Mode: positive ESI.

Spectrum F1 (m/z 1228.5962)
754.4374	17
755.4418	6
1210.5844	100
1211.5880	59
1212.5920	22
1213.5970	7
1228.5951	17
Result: Likely formula C56H93NO28 ([M+H]+, ion C56H94NO28+). It comes off at 225 s.
Peaks:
754.4374 C39H64NO13+
1210.5844 C56H92NO27+ (H2O lost)
1228.5951 C56H94NO28+ precursor

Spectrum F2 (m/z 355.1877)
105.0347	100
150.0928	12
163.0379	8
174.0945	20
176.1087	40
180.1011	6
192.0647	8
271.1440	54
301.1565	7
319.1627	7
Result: Best ion formula, uncertain: C17H27N2O6+. This scan alone may not settle the call. It comes off at 50 s.
Peaks:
105.0347 C7H5O+
150.0928 C9H12NO+
176.1087 C11H14NO+ (C6H13NO5 lost)
271.1440 C16H19N2O2+ (CH8O4 lost)
301.1565 C17H21N2O3+ (3 H2O lost)

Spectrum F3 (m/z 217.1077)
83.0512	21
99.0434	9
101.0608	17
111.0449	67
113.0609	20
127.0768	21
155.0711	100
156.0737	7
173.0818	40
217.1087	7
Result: Tentatively Lactone G (AA-DEG), O=C1CCCCC(=O)OCCOCCO1 (C10H16O5, [M+H]+). It comes off at 207 s.
Peaks:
99.0434 C5H7O2+ (C5H10O3 lost)
101.0608 C5H9O2+ (C5H8O3 lost)
111.0449 C6H7O2+ (C4H10O3 lost)
113.0609 C6H9O2+ (C4H8O3 lost)
127.0768 C7H11O2+ (C3H6O3 lost)
155.0711 C8H11O3+ (C2H6O2 lost)
173.0818 C8H13O4+ (C2H4O lost)
217.1087 C10H17O5+ precursor
Possible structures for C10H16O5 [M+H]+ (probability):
0.61 Lactone G (AA-DEG), O=C1CCCCC(=O)OCCOCCO1
0.39 not listed

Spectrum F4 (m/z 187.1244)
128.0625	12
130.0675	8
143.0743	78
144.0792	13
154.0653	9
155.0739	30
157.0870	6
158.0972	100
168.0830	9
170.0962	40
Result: Tentatively Tetrahydroharman, CC1NCCc2c1[nH]c1ccccc21 (C12H14N2, [M+H]+). It comes off at 178 s.
Peaks:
128.0625 C10H8+•
143.0743 C10H9N+•
155.0739 C11H9N+•
158.0972 C11H12N+ (CH3N lost)
170.0962 C12H12N+ (NH3 lost)
Possible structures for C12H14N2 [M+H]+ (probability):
0.63 Tetrahydroharman, CC1NCCc2c1[nH]c1ccccc21
0.06 1-methyl-2,3,4,5-tetrahydro-1H-pyrido[4,3-b]indole, CC1NCCc2[nH]c3ccccc3c21
0.31 not listed

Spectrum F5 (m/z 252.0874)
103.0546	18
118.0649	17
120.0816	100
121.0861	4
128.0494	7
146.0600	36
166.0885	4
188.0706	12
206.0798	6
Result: Tentatively n-carboxyacetyl-d-phenylalanine, O=C(O)CC(=O)NC(Cc1ccccc1)C(=O)O (C12H13NO5, [M+H]+). It comes off at 190 s.
Peaks:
103.0546 C8H7+ (C4H7NO5 lost)
118.0649 C8H8N+ (C4H6O5 lost)
120.0816 C8H10N+ (C4H4O5 lost)
128.0494 C9H6N+ (C3H8O5 lost)
146.0600 C9H8NO+ (C3H6O4 lost)
188.0706 C11H10NO2+ (CH2O2 + H2O lost)
Possible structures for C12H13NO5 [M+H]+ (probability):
0.52 n-carboxyacetyl-d-phenylalanine, O=C(O)CC(=O)NC(Cc1ccccc1)C(=O)O
0.48 not listed

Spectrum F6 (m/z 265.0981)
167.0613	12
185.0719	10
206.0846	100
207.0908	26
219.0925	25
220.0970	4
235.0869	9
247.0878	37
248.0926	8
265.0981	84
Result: [M+H]+ of C16H12N2O2, probably Perlolyrine, OCc1ccc(-c2nccc3c2[nH]c2ccccc23)o1. It comes off at 234 s.
Peaks:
167.0613 C11H7N2+ (*c1nccc2c1[nH]c1ccccc12)
185.0719 C11H9N2O+ (C5H4O lost)
206.0846 C14H10N2+•
219.0925 C15H11N2+ (CH2O2 lost)
235.0869 C15H11N2O+ (CH2O lost)
247.0878 C16H11N2O+ (H2O lost)
265.0981 C16H13N2O2+ precursor
Possible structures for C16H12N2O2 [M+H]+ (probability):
0.74 Perlolyrine, OCc1ccc(-c2nccc3c2[nH]c2ccccc23)o1
0.26 not listed

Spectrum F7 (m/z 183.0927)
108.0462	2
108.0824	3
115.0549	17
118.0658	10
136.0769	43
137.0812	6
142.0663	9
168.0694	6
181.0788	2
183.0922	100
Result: The ion is C12H11N2+. It comes off at 204 s.

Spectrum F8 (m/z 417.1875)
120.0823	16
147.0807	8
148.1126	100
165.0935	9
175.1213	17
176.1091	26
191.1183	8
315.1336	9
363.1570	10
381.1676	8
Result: By mass alone: 148.1126 C10H14N+, 120.0823 C8H10N+. Commonly read as 120.0823 (phenylalanine immonium), though other structures fit. No formula scored well. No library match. It comes off at 45 s.

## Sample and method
Source given for the study: food metagenome
MS platform: maXis
Preparation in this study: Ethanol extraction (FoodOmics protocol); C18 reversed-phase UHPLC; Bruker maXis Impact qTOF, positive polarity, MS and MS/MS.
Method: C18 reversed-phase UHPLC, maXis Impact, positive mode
Extract: ethanol
Material: tomato
Project: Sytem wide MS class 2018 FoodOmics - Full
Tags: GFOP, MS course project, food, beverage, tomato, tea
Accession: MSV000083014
